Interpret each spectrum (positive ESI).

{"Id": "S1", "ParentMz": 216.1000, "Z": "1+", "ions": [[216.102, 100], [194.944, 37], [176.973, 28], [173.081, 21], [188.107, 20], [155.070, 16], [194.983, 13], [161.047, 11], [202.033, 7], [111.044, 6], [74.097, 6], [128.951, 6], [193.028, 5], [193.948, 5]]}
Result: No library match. No confident formula. Small ions: 74.097 C4H12N+. It comes off at 3.3 min.

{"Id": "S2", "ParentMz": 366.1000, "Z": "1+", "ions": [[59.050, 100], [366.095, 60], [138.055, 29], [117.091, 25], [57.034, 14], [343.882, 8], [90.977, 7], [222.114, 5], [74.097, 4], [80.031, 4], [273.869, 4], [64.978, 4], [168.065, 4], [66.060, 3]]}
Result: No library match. Formula candidates: C17H20NO6S+ (score 0.49, explains 67%). Small ions: 59.050 C3H7O+, 57.034 C3H5O+. It comes off at 3.3 min.

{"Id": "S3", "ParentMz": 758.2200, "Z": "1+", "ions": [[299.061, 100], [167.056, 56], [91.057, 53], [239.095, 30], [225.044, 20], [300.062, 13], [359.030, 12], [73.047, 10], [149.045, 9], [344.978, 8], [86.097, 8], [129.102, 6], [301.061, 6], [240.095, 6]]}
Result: Likely siloxane background ion. It comes off at 3.4 min.

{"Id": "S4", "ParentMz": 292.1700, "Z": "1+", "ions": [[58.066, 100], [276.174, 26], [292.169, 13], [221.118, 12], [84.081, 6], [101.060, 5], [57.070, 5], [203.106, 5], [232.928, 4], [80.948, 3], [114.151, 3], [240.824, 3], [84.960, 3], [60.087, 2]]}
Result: Ion C20H22NO+, likely [M+H]+ of C20H21NO; structure open. It comes off at 3.4 min.
Chance of each structure for C20H21NO [M+H]+: Cotriptyline, CN(C)CC(=O)C=C1c2ccccc2CCc2ccccc21: 0.29; other: 0.71
Assigned peaks: 57.070 C4H9+; 58.066 C3H8N+; 84.081 C5H10N+; 292.169 C20H22NO+ (precursor)

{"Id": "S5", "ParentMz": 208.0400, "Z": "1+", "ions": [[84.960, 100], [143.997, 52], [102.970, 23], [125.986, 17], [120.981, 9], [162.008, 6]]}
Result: Probably not a sample metabolite as such: calcium adduct ion, CaC7H10N3O2+. It comes off at 3.5 min.

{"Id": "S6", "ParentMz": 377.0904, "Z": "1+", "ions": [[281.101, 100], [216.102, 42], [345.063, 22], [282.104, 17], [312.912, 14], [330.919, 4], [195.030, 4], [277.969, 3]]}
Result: Ion C14H18N4NaO5S+, likely [M+Na]+ of C14H18N4O5S; structure open. Another ion of the same compound would help confirm this. It comes off at 3.5 min.
Assigned peaks: 216.102 C13H14NO2+; 281.101 C13H14N4NaO2+; 345.063 C13H14N4NaO4S+

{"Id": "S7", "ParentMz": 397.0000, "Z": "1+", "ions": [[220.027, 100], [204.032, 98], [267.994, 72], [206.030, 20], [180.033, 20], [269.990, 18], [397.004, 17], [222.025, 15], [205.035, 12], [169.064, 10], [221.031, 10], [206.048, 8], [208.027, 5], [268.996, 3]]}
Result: Ion C14H11Cl2N6O2S+, likely [M+H]+ of C14H10Cl2N6O2S; structure open. It comes off at 3.5 min.
Assigned peaks: 206.048 C10H9ClN3+; 397.004 C14H11Cl2N6O2S+ (precursor)

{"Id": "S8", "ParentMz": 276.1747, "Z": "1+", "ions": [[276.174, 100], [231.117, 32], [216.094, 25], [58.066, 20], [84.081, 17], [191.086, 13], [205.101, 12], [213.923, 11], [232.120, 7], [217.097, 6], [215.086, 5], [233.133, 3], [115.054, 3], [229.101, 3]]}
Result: [M+H]+ of C20H21N, probably cyclobenzaprine, CN(C)CCC=C1c2ccccc2C=Cc2ccccc21. Class: Dibenzocycloheptenes. It comes off at 3.6 min.
Chance of each structure for C20H21N [M+H]+: cyclobenzaprine, CN(C)CCC=C1c2ccccc2C=Cc2ccccc21: 0.73; other: 0.27
Assigned peaks: 58.066 C3H8N+ dimethyliminium; 84.081 C5H10N+; 115.054 C9H7+; 191.086 C15H11+; 205.101 C16H13+; 216.094 C17H12+•; 231.117 C18H15+; 233.133 C18H17+; 276.174 C20H22N+ (precursor)

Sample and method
Instrument: Q Exactive
Preparation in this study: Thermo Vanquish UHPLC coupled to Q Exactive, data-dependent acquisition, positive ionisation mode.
Material: standard mix
Run type: standard
Method: Q Exactive, Vanquish, DDA, positive mode
Project: cyclic peptide 94NPD2 - positive mode
